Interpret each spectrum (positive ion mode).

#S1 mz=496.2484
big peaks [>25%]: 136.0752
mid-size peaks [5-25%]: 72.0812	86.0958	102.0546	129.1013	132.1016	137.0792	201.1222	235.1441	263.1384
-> Fragments with one fitting formula: 102.0546 C4H8NO2+, 86.0958 C5H12N+, 72.0812 C4H10N+. Possible markers: 86.0958 (leucine or isoleucine immonium). Formula: undetermined. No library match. Eluted at 3.9 min.

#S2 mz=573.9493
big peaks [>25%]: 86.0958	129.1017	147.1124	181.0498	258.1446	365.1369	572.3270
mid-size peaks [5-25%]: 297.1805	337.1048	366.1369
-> Fragments with one fitting formula: 86.0958 C5H12N+. Possible markers: 86.0958 (leucine or isoleucine immonium). Formula: undetermined. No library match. Eluted at 3.8 min.

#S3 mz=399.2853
big peaks [>25%]: 240.1958 [C14H26NO2+]	286.2018 [C15H28NO4+]
mid-size peaks [5-25%]: 149.0593 [C9H9O2+]	241.2004	287.2042	399.2862 [C21H39N2O5+ precursor]
small peaks [<5%]: 166.1223 [C10H16NO+]	222.1864	240.1530	397.2159
-> Tentative composition C21H39N2O5+. Eluted at 4.5 min.

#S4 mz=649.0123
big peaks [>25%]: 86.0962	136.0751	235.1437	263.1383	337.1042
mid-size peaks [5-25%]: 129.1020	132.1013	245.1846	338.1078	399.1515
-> Fragments with one fitting formula: 86.0962 C5H12N+. Possible markers: 86.0962 (leucine or isoleucine immonium). Formula: undetermined. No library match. Eluted at 4.0 min.

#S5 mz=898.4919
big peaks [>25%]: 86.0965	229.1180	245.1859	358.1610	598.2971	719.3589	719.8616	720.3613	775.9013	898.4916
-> Fragments with one fitting formula: 86.0965 C5H12N+. Possible markers: 86.0965 (leucine or isoleucine immonium). Formula: undetermined. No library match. Eluted at 4.1 min.

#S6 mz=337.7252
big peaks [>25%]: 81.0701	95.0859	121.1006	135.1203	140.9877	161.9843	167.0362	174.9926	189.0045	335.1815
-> Fragments with one fitting formula: 95.0859 C7H11+, 81.0701 C6H9+. Formula: undetermined. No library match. Eluted at 11.1 min.

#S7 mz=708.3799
big peaks [>25%]: 230.1385	248.1493	433.2444	624.3387	654.3484 [C34H48N5O8+ (loss of 3 H2O)]	655.3514	672.3587 [C34H50N5O9+ (loss of 2 H2O)]	708.3789 [C34H54N5O11+ precursor]
mid-size peaks [5-25%]: 309.1806 [C16H25N2O4+]	690.3725 [C34H52N5O10+ (loss of H2O)]
-> Tentative composition C34H54N5O11+. Eluted at 3.6 min.

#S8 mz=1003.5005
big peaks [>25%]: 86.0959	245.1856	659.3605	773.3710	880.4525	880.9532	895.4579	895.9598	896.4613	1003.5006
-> Fragments with one fitting formula: 86.0959 C5H12N+. Possible markers: 86.0959 (leucine or isoleucine immonium). Formula: undetermined. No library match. Eluted at 3.7 min.

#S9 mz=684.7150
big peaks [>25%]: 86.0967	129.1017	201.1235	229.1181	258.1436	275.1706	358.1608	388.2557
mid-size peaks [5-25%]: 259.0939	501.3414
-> Fragments with one fitting formula: 86.0967 C5H12N+. Possible markers: 86.0967 (leucine or isoleucine immonium). Formula: undetermined. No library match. Eluted at 3.8 min.

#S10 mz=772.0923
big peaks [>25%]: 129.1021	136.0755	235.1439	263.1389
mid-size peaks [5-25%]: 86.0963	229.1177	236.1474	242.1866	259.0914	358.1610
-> Fragments with one fitting formula: 86.0963 C5H12N+. Formula: undetermined. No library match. Eluted at 4.0 min.

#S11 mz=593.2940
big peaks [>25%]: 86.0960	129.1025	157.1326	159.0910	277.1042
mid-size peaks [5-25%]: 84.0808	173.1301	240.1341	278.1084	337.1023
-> Fragments with one fitting formula: 86.0960 C5H12N+, 84.0808 C5H10N+. Possible markers: 86.0960 (leucine or isoleucine immonium). Formula: undetermined. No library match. Eluted at 3.9 min.

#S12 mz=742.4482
big peaks [>25%]: 155.0812 [C7H11N2O2+]	183.1487 [C10H19N2O+]	211.1437 [C11H19N2O2+]	231.1686	324.2289	399.2029	441.3070	484.2932	625.3699	742.4468 [C38H60N7O8+ precursor]
-> Tentatively CCC(C)C(NC(=O)C(NC(=O)C1CCCN1C(=O)C(Cc1ccccc1)NC(=O)C1CCCN1C(=O)CN)C(C)CC)C(=O)NC(C(=O)O)C(C)C or a related isomer (C38H59N7O8, [M+H]+). Likely class: Polypeptides. Eluted at 4.3 min.
Chance of each structure for C38H59N7O8 [M+H]+: CCC(C)C(NC(=O)C(NC(=O)C1CCCN1C(=O)C(Cc1ccccc1)NC(=O)C1CCCN1C(=O)CN)C(C)CC)C(=O)NC(C(=O)O)C(C)C: 42% | CCC(C)C(NC(=O)C1CCCN1C(=O)C(Cc1ccccc1)NC(=O)C1CCCN1C(=O)CN)C(=O)NC(CC(C)C)C(=O)NC(C(=O)O)C(C)C: 12% | other: 46%

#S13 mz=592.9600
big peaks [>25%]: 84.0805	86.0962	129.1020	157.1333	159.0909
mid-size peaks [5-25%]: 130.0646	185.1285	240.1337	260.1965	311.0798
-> Fragments with one fitting formula: 86.0962 C5H12N+, 84.0805 C5H10N+. Possible markers: 86.0962 (leucine or isoleucine immonium), 84.0805 (lysine or pipecolate immonium). Formula: undetermined. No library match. Eluted at 3.9 min.

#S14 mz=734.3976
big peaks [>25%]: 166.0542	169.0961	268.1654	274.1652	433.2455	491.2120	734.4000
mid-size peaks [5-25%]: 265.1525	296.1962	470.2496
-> Formula: undetermined. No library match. Eluted at 4.2 min.

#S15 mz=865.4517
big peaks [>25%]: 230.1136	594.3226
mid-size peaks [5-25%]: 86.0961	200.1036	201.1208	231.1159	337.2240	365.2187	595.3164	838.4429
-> Mass differences fit HCN to 838.4429. Fragments with one fitting formula: 86.0961 C5H12N+. Formula: undetermined. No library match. Eluted at 4.0 min.

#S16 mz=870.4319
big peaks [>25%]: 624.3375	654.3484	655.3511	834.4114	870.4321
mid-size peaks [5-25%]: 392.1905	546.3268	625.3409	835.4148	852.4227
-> Mass differences fit H2O to 852.4227, 2 H2O to 834.4114, C12H20O10 to 546.3268. Formula: undetermined. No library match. Eluted at 3.6 min.

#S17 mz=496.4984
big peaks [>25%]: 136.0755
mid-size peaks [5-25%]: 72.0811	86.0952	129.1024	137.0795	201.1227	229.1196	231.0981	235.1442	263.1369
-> Fragments with one fitting formula: 86.0952 C5H12N+, 72.0811 C4H10N+. Possible markers: 86.0952 (leucine or isoleucine immonium). Formula: undetermined. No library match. Eluted at 4.0 min.

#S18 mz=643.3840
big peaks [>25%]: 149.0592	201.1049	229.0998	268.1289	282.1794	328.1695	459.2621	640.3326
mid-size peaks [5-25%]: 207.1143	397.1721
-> Formula: undetermined. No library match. Eluted at 4.0 min.

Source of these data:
Organism or sample type: Homo sapiens
MS platform: maXis
Preparation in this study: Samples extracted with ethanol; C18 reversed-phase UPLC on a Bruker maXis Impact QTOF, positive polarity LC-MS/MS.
Material: oral cavity swab
Method: C18 RP-UPLC maXis Impact positive mode
Clinical group: healthy late preterm infant
